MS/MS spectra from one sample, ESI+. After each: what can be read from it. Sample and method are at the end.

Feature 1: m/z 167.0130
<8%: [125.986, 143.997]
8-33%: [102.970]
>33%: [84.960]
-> Likely calcium adduct ion: CaC5H7N2O2+. Estimated probability 0.89. RT = 621 s

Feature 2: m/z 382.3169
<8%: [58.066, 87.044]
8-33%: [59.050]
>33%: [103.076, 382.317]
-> Best ion formula, uncertain: C19H44NO6+. Estimated probability 0.59. RT = 622 s.
Peak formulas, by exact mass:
  59.050 = C3H7O+
  87.044 = C4H7O2+
  103.076 = C5H11O2+
  382.317 = precursor
Possible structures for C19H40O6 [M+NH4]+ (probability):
  CCCCCCCCOCCOCCOCCOCCOCCOC, p=40%
  other, p=60%

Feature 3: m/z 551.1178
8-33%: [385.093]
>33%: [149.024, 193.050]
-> Likely O=C(O)c1ccc(C(=O)OCCOC(=O)c2ccc(C(=O)OCCOC(=O)c3ccc(C(=O)O)cc3)cc2)cc1 (C28H22O12, [M+H]+). Class: Carboxylic acids and derivatives. Estimated probability 0.74. RT = 623 s.
Peak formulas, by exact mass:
  149.024 = C8H5O3+ (piece *C(=O)c1ccc(C(=O)O)cc1)
  193.050 = C10H9O4+ (piece *CCOC(=O)c1ccc(C(=O)O)cc1)
  385.093 = C20H17O8+ (piece *CCOC(=O)c1ccc(C(=O)OCCOC(=O)c2ccc(C(=O)O)cc2)cc1)
Possible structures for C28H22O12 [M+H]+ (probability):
  O=C(O)c1ccc(C(=O)OCCOC(=O)c2ccc(C(=O)OCCOC(=O)c3ccc(C(=O)O)cc3)cc2)cc1, p=74%
  other, p=26%

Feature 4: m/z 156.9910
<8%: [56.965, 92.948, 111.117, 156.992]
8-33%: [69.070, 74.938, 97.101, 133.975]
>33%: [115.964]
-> Likely inorganic or metal-containing ion. Estimated probability 0.80. RT = 646 s

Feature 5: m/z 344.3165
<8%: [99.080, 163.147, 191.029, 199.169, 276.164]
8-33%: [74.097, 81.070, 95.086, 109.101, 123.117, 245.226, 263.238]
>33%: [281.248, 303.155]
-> Ion C20H42NO3+, likely [M+NH4]+ of C20H38O3; structure open. Estimated probability 0.96. RT = 647 s.
Peak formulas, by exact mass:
  81.070 = C6H9+
  95.086 = C7H11+
  99.080 = C6H11O+
  109.101 = C8H13+
  123.117 = C9H15+
  199.169 = C12H23O2+
  245.226 = C18H29+
  263.238 = C18H31O+
  281.248 = C18H33O2+
Possible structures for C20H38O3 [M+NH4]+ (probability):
  ethyl 13-oxooctadecanoate, CCCCCC(=O)CCCCCCCCCCCC(=O)OCC, p=16%
  ethyl 7-oxooctadecanoate, CCCCCCCCCCCC(=O)CCCCCC(=O)OCC, p=5%
  ethyl 8-oxooctadecanoate, CCCCCCCCCCC(=O)CCCCCCC(=O)OCC, p=4%
  ethyl 10-oxooctadecanoate, CCCCCCCCC(=O)CCCCCCCCC(=O)OCC, p=4%
  other, p=71%

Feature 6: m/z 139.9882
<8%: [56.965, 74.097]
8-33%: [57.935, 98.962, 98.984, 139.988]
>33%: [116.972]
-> Likely inorganic or metal-containing ion. Estimated probability 0.80. RT = 648 s

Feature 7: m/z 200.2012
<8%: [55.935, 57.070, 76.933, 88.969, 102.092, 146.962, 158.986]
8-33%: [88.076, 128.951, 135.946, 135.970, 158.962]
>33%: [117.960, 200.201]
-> Composition C12H26NO+; not identified further. Some main peaks are unassigned, so the spectrum may be mixed. RT = 648 s

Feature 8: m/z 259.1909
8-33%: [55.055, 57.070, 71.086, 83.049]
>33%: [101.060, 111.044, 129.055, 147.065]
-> [M+H]+ of C14H26O4; probably Mono(2-ethylhexyl) adipate, CCCCC(CC)COC(=O)CCCCC(=O)O or a near isomer. Class: Fatty Acyls. Estimated probability 0.83. RT = 649 s.
Peak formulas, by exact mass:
  55.055 = C4H7+
  57.070 = C4H9+
  71.086 = C5H11+
  83.049 = C5H7O+
  101.060 = C5H9O2+
  111.044 = C6H7O2+
  129.055 = C6H9O3+
  147.065 = C6H11O4+
Possible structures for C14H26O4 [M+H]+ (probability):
  Mono(2-ethylhexyl) adipate, CCCCC(CC)COC(=O)CCCCC(=O)O, p=40%
  Diisobutyl adipate, CC(C)COC(=O)CCCCC(=O)OCC(C)C, p=4%
  other, p=56%

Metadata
Organism: Bifidobacterium kashiwanohense
Instrument: Q Exactive
Run details: extract: methanol-water (1:1); method: C18 reverse phase, positive mode, Q Exactive; time: 48 h; setting: anaerobic culture; medium: diluted BHI (5x) with added chemical compounds
Project: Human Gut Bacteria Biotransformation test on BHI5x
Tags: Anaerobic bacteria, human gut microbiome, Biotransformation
